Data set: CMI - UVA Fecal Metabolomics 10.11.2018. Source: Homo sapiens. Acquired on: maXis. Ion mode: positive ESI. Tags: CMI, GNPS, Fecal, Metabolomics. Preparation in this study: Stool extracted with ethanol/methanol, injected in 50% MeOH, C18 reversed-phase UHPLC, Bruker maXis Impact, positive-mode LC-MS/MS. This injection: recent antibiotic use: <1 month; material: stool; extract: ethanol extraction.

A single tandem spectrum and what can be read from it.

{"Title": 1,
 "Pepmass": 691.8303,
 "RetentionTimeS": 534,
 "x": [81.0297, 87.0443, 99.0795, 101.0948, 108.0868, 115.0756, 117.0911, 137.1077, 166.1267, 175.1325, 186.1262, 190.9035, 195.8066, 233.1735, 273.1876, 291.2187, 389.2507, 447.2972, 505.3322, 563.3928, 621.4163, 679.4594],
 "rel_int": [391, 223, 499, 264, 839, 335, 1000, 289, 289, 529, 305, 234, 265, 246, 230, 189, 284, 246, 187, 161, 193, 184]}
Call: By mass alone: 137.1077 C8H13N2+, 87.0443 C4H7O2+.
